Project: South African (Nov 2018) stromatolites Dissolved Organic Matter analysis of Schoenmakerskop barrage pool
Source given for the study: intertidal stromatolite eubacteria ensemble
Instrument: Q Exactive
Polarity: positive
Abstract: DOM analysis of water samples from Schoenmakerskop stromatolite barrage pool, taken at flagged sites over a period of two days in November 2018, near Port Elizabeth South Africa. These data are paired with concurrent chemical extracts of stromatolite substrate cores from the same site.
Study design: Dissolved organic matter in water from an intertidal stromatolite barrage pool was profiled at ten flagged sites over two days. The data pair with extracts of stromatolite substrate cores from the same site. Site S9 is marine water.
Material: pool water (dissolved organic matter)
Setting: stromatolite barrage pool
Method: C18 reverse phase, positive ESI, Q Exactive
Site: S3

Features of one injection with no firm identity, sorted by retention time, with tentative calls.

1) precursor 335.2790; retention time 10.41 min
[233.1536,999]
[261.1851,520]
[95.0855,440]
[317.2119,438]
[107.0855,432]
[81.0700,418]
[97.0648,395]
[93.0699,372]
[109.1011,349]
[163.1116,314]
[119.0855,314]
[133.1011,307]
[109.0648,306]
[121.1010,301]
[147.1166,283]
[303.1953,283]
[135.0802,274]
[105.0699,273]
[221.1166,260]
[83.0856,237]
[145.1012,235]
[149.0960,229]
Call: C18H39O5+; most likely C18H38O5 as [M+H]+. No structure assigned. Class: Organooxygen compounds. This scan alone may not settle the call.
Structure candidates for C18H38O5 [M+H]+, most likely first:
- 0.30 2-[2-[2-(2-decoxyethoxy)ethoxy]ethoxy]ethanol, CCCCCCCCCCOCCOCCOCCOCCO
- 0.06 2-[2-[2-[2-(3-methylnonoxy)ethoxy]ethoxy]ethoxy]ethanol, CCCCCCC(C)CCOCCOCCOCCOCCO
- 0.05 2-[2-[2-[2-(8-methylnonoxy)ethoxy]ethoxy]ethoxy]ethanol, CC(C)CCCCCCCOCCOCCOCCOCCO
- 0.03 2-[2-[2-[2-(7-methylnonoxy)ethoxy]ethoxy]ethoxy]ethanol, CCC(C)CCCCCCOCCOCCOCCOCCO
- 0.56 none of these

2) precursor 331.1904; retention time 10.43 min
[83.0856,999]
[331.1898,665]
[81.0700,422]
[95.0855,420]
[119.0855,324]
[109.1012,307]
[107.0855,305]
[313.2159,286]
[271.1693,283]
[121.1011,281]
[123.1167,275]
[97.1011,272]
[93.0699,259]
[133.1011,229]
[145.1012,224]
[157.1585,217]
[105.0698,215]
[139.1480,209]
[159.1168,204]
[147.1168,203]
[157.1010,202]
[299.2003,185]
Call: Precursor loses C2H4O2 to 271.1693. Composition C20H27O4+; not identified further. This scan alone may not settle the call.

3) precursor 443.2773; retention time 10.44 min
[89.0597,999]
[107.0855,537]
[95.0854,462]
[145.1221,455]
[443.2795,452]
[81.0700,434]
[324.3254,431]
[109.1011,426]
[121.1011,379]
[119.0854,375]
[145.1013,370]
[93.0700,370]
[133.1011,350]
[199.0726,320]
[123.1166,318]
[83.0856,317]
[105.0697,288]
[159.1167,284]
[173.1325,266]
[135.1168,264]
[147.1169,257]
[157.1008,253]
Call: Assigned ions: 145.1221 C8H17O2+, 109.1011 C8H13+, 107.0855 C8H11+, 95.0854 C7H11+, 89.0597 C4H9O2+, 81.0700 C6H9+. Ion formula probably C20H44O8P+.

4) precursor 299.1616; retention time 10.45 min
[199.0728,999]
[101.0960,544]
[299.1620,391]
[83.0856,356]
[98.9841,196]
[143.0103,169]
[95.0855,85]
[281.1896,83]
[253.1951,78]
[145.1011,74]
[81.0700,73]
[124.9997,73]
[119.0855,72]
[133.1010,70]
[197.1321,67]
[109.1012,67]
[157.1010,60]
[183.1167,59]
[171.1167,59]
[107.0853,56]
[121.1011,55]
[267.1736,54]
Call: Main product ions: 199.0728 C6H16O5P+, 101.0960 C6H13O+, 83.0856 C6H11+. Likely Bis(2-butoxyethyl) hydrogen phosphate, CCCCOCCOP(=O)(O)OCCOCCCC or a close isomer (C12H27O6P, [M+H]+). Class: Organic phosphoric acids and derivatives.
Structure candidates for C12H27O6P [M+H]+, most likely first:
- 0.31 Bis(2-butoxyethyl) hydrogen phosphate, CCCCOCCOP(=O)(O)OCCOCCCC
- 0.69 none of these

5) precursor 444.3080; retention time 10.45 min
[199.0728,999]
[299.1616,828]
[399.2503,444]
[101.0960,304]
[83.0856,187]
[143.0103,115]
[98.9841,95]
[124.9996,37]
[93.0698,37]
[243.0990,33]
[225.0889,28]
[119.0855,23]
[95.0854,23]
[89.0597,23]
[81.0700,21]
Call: Precursor loses C2H7N to 399.2503. C20H47NO7P+; most likely C20H43O7P as [M+NH4]+. No structure assigned.
Structure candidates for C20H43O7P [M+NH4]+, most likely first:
- 0.10 CCCCCCOCCOP(=O)(OCCOCCCC)OCCOCCCC (in silico)
- 0.90 none of these

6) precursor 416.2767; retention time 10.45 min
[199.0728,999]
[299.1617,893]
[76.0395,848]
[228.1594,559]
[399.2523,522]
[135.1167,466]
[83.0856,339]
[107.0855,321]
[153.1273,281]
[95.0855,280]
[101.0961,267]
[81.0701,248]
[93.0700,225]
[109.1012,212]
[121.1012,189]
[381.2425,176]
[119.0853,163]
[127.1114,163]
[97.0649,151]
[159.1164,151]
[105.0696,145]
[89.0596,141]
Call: Candidate ion formulas, none certain: C18H43NO7P+ (90% of fragment height); C23H39NNaO4+ (90% of fragment height). Assuming C18H43NO7P+: assigned ions: 299.1617 C12H28O6P+, 199.0728 C6H16O5P+.

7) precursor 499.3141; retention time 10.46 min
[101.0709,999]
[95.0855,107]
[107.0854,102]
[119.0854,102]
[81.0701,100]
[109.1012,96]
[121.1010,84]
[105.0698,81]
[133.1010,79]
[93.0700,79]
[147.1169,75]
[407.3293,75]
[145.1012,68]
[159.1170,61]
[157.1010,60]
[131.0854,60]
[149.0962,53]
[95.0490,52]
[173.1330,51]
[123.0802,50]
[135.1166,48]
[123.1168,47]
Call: By mass alone: 119.0854 C9H11+, 107.0854 C8H11+, 101.0709 C4H9N2O+, 95.0855 C7H11+, 81.0701 C6H9+. Candidate ion formulas, none certain: C22H48N2O8P+ (96% of fragment height); C27H44N2NaO5+ (96% of fragment height).

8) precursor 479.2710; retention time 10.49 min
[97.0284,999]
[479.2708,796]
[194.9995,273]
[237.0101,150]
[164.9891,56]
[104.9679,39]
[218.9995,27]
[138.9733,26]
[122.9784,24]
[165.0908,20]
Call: By mass alone: 97.0284 C5H5O2+. Candidate ion formulas, none certain: C20H39N4O9+ (82% of fragment height).

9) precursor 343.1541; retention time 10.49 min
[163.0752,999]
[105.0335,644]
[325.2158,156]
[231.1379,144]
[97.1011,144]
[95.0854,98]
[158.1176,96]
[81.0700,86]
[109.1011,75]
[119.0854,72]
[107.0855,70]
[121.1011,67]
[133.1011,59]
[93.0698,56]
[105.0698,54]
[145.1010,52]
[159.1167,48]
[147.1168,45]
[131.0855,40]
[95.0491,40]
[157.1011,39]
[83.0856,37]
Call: Likely Di(propylene glycol) dibenzoate, CC(COCC(C)OC(=O)c1ccccc1)OC(=O)c1ccccc1 or a close isomer (C20H22O5, [M+H]+). Class: Benzene and substituted derivatives. This scan alone may not settle the call.
Structure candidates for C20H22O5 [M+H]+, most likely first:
- 0.13 Di(propylene glycol) dibenzoate, CC(COCC(C)OC(=O)c1ccccc1)OC(=O)c1ccccc1
- 0.03 2-(2-benzoyloxypropoxy)propyl benzoate, CC(COC(=O)c1ccccc1)OCC(C)OC(=O)c1ccccc1
- 0.03 1-(1-benzoyloxypropoxy)propyl benzoate, CCC(OC(=O)c1ccccc1)OC(CC)OC(=O)c1ccccc1
- 0.81 none of these

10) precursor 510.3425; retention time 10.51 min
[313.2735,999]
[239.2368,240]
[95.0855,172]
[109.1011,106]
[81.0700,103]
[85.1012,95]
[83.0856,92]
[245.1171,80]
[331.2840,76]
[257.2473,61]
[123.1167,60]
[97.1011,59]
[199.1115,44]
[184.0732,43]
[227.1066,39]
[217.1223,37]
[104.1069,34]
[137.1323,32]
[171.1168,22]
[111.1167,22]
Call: Ion formula probably C28H48NO7+. This spectrum alone may not be enough to confirm it.

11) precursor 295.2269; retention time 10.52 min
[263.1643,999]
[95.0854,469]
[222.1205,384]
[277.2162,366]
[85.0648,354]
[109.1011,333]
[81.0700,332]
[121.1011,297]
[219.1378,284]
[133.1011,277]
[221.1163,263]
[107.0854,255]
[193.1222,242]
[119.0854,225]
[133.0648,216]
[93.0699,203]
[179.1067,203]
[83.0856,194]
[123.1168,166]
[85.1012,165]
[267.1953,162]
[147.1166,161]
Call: Precursor loses H2O to 277.2162, C2H4 to 267.1953. Composition C18H31O3+; not identified further.

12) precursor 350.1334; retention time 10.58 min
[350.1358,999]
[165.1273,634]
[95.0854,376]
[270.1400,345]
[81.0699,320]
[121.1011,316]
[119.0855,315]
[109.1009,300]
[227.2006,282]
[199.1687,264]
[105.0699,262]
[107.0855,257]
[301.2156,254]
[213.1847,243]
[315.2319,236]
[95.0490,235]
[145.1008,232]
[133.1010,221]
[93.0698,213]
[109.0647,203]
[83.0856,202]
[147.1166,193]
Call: By mass alone: 165.1273 C11H17O+, 119.0855 C9H11+, 109.1009 C8H13+, 95.0854 C7H11+, 81.0699 C6H9+.

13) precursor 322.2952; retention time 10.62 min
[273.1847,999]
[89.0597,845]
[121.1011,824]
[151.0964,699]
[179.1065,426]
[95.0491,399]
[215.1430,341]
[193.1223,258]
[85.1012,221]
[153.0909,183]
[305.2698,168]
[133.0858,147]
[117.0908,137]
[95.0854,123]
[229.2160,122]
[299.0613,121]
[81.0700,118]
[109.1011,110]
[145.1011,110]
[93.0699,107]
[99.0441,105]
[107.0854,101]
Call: C17H40NO4+; most likely C17H36O4 as [M+NH4]+. No structure assigned. Class: Organooxygen compounds. This scan alone may not settle the call.
Structure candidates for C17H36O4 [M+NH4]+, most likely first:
- 0.42 2-[2-(2-undecoxyethoxy)ethoxy]ethanol, CCCCCCCCCCCOCCOCCOCCO
- 0.58 none of these

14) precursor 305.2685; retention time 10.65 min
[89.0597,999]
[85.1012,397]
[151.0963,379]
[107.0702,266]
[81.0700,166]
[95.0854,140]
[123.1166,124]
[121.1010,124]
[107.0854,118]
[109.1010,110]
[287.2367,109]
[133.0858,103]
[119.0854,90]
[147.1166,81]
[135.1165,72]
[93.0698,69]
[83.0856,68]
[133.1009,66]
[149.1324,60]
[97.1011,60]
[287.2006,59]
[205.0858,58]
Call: [M+H]+ of C17H36O4; a weak lead is 2-[2-(2-undecoxyethoxy)ethoxy]ethanol, CCCCCCCCCCCOCCOCCOCCO or something close to it. Class: Organooxygen compounds.
Structure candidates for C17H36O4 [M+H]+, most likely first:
- 0.65 2-[2-(2-undecoxyethoxy)ethoxy]ethanol, CCCCCCCCCCCOCCOCCOCCO
- 0.03 2-[2-[2-(8-methyldecoxy)ethoxy]ethoxy]ethanol, CCC(C)CCCCCCCOCCOCCOCCO
- 0.32 none of these

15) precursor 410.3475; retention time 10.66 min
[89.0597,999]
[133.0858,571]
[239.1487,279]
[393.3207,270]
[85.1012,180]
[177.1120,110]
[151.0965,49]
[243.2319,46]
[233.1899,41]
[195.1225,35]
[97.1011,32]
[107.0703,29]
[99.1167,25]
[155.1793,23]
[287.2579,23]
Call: Precursor loses NH3 to 393.3207. [M+NH4]+ of C21H44O6; a weak lead is 2-[2-[2-[2-(2-undecoxyethoxy)ethoxy]ethoxy]ethoxy]ethanol, CCCCCCCCCCCOCCOCCOCCOCCOCCO or something close to it. Class: Organooxygen compounds.
Structure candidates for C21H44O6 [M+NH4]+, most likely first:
- 0.66 2-[2-[2-[2-(2-undecoxyethoxy)ethoxy]ethoxy]ethoxy]ethanol, CCCCCCCCCCCOCCOCCOCCOCCOCCO
- 0.05 CC(C)CCCCCCCCOCCOCCOCCOCCOCCO
- 0.29 none of these

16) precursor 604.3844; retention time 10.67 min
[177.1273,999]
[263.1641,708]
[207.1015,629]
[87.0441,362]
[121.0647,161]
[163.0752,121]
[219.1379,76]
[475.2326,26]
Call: Fragments: 263.1641 C16H23O3+, 207.1015 C12H15O3+, 177.1273 C12H17O+. [M+NH4]+ of C34H50O8, probably Cc1cc(CCC(=O)OCCOCCOCCOC(=O)CCc2cc(C)c(O)c(C(C)(C)C)c2)cc(C(C)(C)C)c1O. Class: Benzene and substituted derivatives.
Structure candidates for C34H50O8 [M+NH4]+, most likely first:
- 0.85 Cc1cc(CCC(=O)OCCOCCOCCOC(=O)CCc2cc(C)c(O)c(C(C)(C)C)c2)cc(C(C)(C)C)c1O
- 0.15 none of these

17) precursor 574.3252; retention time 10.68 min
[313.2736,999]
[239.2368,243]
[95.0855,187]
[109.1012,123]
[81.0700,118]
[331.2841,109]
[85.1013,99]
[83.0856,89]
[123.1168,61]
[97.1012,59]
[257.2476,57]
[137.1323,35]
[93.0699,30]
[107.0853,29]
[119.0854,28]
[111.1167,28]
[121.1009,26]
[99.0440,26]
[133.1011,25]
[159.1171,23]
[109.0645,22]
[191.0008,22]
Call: A weak lead: SQMG 16:0, C25H48O11S, [M+NH4]+.

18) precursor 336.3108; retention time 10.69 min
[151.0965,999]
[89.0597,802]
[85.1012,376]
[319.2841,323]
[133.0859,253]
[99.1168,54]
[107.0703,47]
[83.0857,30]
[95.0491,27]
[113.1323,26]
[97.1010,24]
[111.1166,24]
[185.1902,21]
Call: Precursor loses NH3 to 319.2841. Likely Triethylene Glycol Monododecyl Ether, CCCCCCCCCCCCOCCOCCOCCO or a close isomer (C18H38O4, [M+NH4]+). Class: Organooxygen compounds.
Structure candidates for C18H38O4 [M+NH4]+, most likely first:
- 0.72 Triethylene Glycol Monododecyl Ether, CCCCCCCCCCCCOCCOCCOCCO
- 0.06 2-[2-[2-(10-methylundecoxy)ethoxy]ethoxy]ethanol, CC(C)CCCCCCCCCOCCOCCOCCO
- 0.05 2-[2-[2-(3-methylundecoxy)ethoxy]ethoxy]ethanol, CCCCCCCCC(C)CCOCCOCCOCCO
- 0.04 2-[2-[2-(9-methylundecoxy)ethoxy]ethoxy]ethanol, CCC(C)CCCCCCCCOCCOCCOCCO
- 0.03 2-[2-[2-(5-methylundecoxy)ethoxy]ethoxy]ethanol, CCCCCCC(C)CCCCOCCOCCOCCO
- 0.10 none of these

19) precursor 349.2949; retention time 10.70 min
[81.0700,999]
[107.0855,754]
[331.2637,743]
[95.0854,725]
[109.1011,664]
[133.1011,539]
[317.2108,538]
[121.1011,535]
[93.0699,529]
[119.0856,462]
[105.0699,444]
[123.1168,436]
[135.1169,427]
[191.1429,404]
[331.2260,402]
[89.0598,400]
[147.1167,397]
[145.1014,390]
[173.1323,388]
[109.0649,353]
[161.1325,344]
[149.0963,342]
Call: C19H41O5+; most likely C19H40O5 as [M+H]+. No structure assigned. Class: Organooxygen compounds. This scan alone may not settle the call.
Structure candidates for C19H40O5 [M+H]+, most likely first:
- 0.30 2-[2-[2-(2-undecoxyethoxy)ethoxy]ethoxy]ethanol, CCCCCCCCCCCOCCOCCOCCOCCO
- 0.05 2-[2-[2-[2-(3-methyldecoxy)ethoxy]ethoxy]ethoxy]ethanol, CCCCCCCC(C)CCOCCOCCOCCOCCO
- 0.04 2-[2-[2-[2-(2-methyldecoxy)ethoxy]ethoxy]ethoxy]ethanol, CCCCCCCCC(C)COCCOCCOCCOCCO
- 0.03 2-[2-[2-[2-(9-methyldecoxy)ethoxy]ethoxy]ethoxy]ethanol, CC(C)CCCCCCCCOCCOCCOCCOCCO
- 0.03 2-[2-[2-[2-(4-methyldecoxy)ethoxy]ethoxy]ethoxy]ethanol, CCCCCCC(C)CCCOCCOCCOCCOCCO
- 0.55 none of these

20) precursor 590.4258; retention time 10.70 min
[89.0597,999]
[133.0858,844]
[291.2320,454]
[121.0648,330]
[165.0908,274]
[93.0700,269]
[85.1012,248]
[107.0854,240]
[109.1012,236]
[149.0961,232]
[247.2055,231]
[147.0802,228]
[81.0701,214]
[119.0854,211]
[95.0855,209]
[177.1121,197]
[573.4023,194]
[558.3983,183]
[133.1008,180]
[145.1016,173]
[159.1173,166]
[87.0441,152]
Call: Precursor loses CH4O to 558.3983. [M+NH4]+ of C31H56O9; a weak lead is CCCCCCCCCc1ccc(OCCOCCOCCOCCOCCOCCOCCOCCO)cc1 or something close to it.
Structure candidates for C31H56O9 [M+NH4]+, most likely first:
- 0.09 CCCCCCCCCc1ccc(OCCOCCOCCOCCOCCOCCOCCOCCO)cc1
- 0.06 CCCCCCC(C)(C)c1ccc(OCCOCCOCCOCCOCCOCCOCCOCCO)cc1
- 0.03 CCCCCCCCCc1ccccc1OCCOCCOCCOCCOCCOCCOCCOCCO
- 0.82 none of these

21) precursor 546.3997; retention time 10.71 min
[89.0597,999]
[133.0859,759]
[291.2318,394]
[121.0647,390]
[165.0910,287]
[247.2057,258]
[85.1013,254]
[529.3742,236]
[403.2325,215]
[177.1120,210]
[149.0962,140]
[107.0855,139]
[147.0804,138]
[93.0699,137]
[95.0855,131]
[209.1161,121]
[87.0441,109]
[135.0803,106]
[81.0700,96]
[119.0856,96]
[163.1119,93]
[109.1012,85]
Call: Peaks explained: 291.2318 C19H31O2+, 165.0910 C10H13O2+, 121.0647 C8H9O+. [M+NH4]+ of C29H52O8; a weak lead is CCCCCCCCCc1ccc(OCCOCCOCCOCCOCCOCCOCCO)cc1 or something close to it.
Structure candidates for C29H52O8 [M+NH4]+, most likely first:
- 0.23 CCCCCCCCCc1ccc(OCCOCCOCCOCCOCCOCCOCCO)cc1
- 0.11 CCCCCCC(C)(C)c1ccc(OCCOCCOCCOCCOCCOCCOCCO)cc1
- 0.05 CCCCCCCCCc1ccccc1OCCOCCOCCOCCOCCOCCOCCO
- 0.04 CCC(C)CCC(CC)c1ccc(OCCOCCOCCOCCOCCOCCOCCO)cc1
- 0.57 none of these

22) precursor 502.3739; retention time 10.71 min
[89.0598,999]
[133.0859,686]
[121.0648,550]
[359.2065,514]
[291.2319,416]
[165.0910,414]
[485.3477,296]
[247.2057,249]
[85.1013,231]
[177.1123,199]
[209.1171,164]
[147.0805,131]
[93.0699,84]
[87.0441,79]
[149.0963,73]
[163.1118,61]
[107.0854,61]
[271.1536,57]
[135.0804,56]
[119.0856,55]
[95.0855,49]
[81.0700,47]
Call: Precursor loses NH3 to 485.3477. [M+NH4]+ of C27H48O7; a weak lead is CCCCCCCCCc1ccc(OCCOCCOCCOCCOCCOCCO)cc1 or something close to it. Class: Benzene and substituted derivatives.
Structure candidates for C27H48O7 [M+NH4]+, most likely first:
- 0.21 CCCCCCC(C)(C)c1ccc(OCCOCCOCCOCCOCCOCCO)cc1
- 0.14 CCCCCCCCCc1ccc(OCCOCCOCCOCCOCCOCCO)cc1
- 0.65 none of these
